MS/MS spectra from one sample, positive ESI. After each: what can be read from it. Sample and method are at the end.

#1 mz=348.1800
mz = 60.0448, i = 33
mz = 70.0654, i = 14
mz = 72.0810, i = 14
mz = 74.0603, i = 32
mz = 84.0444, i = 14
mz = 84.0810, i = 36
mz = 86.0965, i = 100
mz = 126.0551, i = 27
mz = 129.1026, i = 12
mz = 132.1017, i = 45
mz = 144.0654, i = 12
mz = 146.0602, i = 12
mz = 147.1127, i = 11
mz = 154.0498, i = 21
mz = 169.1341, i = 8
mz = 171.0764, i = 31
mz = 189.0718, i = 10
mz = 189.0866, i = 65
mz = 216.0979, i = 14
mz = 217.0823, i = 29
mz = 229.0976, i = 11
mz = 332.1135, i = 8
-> Low-mass fragments fit 171.0764 C7H11N2O3+, 169.1341 C9H17N2O+, 154.0498 C7H8NO3+, 147.1127 C6H15N2O2+, 144.0654 C6H10NO3+, 132.1017 C6H14NO2+, 129.1026 C6H13N2O+, 126.0551 C6H8NO2+, 86.0965 C5H12N+, 84.0810 C5H10N+, 84.0444 C4H6NO+, 74.0603 C3H8NO+, 72.0810 C4H10N+, 70.0654 C4H8N+, 60.0448 C2H6NO+. Often a marker: 86.0965 (leucine or isoleucine immonium), 84.0810 (lysine or pipecolate immonium); isomers are possible. tR 0.8 min.

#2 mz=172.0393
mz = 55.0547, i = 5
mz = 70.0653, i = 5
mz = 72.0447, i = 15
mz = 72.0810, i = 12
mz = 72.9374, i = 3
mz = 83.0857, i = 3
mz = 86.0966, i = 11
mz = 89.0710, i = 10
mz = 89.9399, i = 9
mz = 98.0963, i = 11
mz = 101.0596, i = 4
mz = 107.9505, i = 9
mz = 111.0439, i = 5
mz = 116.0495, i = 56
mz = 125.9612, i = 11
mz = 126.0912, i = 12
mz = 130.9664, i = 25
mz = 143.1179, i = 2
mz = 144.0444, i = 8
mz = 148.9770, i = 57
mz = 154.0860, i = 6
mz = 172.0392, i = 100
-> Ion formula C10H6NO2+; adduct and structure open. This ion alone may not settle the call. tR 0.7 min.

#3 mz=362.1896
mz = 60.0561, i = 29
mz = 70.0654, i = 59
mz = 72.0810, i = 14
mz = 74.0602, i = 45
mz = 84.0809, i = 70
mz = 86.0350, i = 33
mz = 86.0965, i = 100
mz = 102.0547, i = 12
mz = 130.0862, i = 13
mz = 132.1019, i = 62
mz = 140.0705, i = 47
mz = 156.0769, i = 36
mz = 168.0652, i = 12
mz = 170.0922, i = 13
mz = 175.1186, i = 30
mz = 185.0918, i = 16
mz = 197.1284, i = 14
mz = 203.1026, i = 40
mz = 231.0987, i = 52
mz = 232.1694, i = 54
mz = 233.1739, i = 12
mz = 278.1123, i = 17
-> Low-mass fragments fit 170.0922 C7H12N3O2+, 156.0769 C6H10N3O2+, 140.0705 C7H10NO2+, 132.1019 C6H14NO2+, 130.0862 C6H12NO2+, 102.0547 C4H8NO2+, 86.0965 C5H12N+, 84.0809 C5H10N+, 74.0602 C3H8NO+, 72.0810 C4H10N+, 70.0654 C4H8N+. Often a marker: 86.0965 (leucine or isoleucine immonium), 84.0809 (lysine or pipecolate immonium), 70.0654 (proline immonium); isomers are possible. tR 1.0 min.

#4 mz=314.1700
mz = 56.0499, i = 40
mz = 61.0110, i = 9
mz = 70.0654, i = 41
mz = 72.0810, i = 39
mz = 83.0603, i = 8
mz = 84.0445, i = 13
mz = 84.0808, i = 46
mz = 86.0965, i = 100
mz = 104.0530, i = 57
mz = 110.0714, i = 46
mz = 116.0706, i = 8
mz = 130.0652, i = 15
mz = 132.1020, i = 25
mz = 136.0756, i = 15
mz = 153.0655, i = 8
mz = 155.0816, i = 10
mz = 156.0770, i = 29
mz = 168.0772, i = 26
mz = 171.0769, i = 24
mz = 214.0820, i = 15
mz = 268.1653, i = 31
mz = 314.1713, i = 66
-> Tentative composition C14H24N3O5+. tR 0.8 min.
Peak assignments: 314.1713: precursor; 268.1653: C13H22N3O3+ loss of CH2O2; 214.0820: C8H12N3O4+ loss of C6H12O; 171.0769: C7H11N2O3+ loss of C7H13NO2; 168.0772: C7H10N3O2+ loss of C7H14O3; 156.0770: C6H10N3O2+ loss of C8H14O3; 155.0816: C7H11N2O2+ loss of C7H13NO3; 153.0655: C7H9N2O2+ loss of C7H15NO3; 136.0756: C8H10NO+ loss of C6H14N2O4; 132.1020: C6H14NO2+ loss of C8H10N2O3; 130.0652: C9H8N+ loss of C5H16N2O5; 116.0706: C5H10NO2+ loss of C9H14N2O3; 110.0714: C5H8N3+; 86.0965: C5H12N+; 84.0808: C5H10N+; 84.0445: C4H6NO+; 83.0603: C4H7N2+; 72.0810: C4H10N+; 70.0654: C4H8N+; 56.0499: C3H6N+

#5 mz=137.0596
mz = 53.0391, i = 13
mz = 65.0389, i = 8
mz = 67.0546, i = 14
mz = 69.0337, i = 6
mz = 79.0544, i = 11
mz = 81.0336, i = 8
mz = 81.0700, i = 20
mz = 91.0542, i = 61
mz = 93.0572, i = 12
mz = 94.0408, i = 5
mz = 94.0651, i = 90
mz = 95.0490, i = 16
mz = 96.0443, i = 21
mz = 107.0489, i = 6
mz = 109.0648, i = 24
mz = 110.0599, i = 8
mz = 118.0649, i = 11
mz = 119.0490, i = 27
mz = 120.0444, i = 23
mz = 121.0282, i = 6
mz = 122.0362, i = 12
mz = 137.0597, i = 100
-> Ion formula C8H9O2+; adduct and structure open. tR 0.7 min.
Peak assignments: 137.0597: precursor; 122.0362: C7H6O2+•; 121.0282: C7H5O2+ loss of CH4; 119.0490: C8H7O+ loss of H2O; 109.0648: C7H9O+ loss of CO; 107.0489: C7H7O+ loss of CH2O; 95.0490: C6H7O+ loss of C2H2O; 91.0542: C7H7+ loss of CH2O2; 81.0700: C6H9+ loss of C2O2; 81.0336: C5H5O+ loss of C3H4O; 79.0544: C6H7+ loss of C2H2O2; 69.0337: C4H5O+ loss of C4H4O; 67.0546: C5H7+ loss of C3H2O2; 65.0389: C5H5+ loss of C3H4O2; 53.0391: C4H5+ loss of C4H4O2

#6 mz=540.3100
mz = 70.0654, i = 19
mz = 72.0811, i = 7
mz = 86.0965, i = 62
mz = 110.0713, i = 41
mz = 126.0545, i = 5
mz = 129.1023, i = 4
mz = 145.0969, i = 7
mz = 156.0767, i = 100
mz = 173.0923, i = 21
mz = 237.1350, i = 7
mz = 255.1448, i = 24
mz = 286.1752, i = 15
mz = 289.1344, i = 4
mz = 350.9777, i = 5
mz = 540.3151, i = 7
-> Low-mass fragments fit 173.0923 C7H13N2O3+, 156.0767 C6H10N3O2+, 145.0969 C6H13N2O2+, 110.0713 C5H8N3+, 86.0965 C5H12N+, 72.0811 C4H10N+, 70.0654 C4H8N+. Often a marker: 110.0713 (histidine immonium), 86.0965 (leucine or isoleucine immonium), 70.0654 (proline immonium); isomers are possible. tR 0.6 min.

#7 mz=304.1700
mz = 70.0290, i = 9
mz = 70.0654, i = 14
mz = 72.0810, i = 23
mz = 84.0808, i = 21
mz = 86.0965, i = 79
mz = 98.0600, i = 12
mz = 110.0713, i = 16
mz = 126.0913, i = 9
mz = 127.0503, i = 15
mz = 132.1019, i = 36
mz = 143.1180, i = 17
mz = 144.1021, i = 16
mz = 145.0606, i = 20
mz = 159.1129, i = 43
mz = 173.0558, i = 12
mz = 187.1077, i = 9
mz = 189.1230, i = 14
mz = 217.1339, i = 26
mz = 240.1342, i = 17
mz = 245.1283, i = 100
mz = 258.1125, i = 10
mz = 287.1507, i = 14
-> Low-mass fragments fit 159.1129 C7H15N2O2+, 145.0606 C5H9N2O3+, 144.1021 C7H14NO2+, 143.1180 C7H15N2O+, 132.1019 C6H14NO2+, 127.0503 C5H7N2O2+, 126.0913 C7H12NO+, 110.0713 C5H8N3+, 98.0600 C5H8NO+, 86.0965 C5H12N+, 84.0808 C5H10N+, 72.0810 C4H10N+, 70.0654 C4H8N+, 70.0290 C3H4NO+. Often a marker: 110.0713 (histidine immonium), 86.0965 (leucine or isoleucine immonium), 84.0808 (lysine or pipecolate immonium); isomers are possible. tR 0.8 min.

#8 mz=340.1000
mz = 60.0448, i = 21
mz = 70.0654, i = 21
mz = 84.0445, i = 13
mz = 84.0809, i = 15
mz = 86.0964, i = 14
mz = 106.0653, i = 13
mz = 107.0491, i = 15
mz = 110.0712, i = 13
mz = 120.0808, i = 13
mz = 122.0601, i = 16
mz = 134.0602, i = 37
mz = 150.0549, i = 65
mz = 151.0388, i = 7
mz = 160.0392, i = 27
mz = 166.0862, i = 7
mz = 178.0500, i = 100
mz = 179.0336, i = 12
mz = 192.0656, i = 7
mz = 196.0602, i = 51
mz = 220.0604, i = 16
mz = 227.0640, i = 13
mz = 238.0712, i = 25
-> Formula candidates: C13H19NNaO8+ (96% of fragment height). Low-mass fragments fit 122.0601 C7H8NO+, 120.0808 C8H10N+, 110.0712 C5H8N3+, 107.0491 C7H7O+, 106.0653 C7H8N+, 86.0964 C5H12N+, 84.0809 C5H10N+, 84.0445 C4H6NO+, 70.0654 C4H8N+, 60.0448 C2H6NO+. Often a marker: 70.0654 (proline immonium); isomers are possible. tR 0.9 min.

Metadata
Organism or sample type: Homo sapiens
Instrument: Q Exactive
Preparation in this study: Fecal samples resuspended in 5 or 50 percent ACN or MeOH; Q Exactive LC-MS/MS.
Extract: 50% methanol
Material: feces
Project: Fecal characterization test dataset
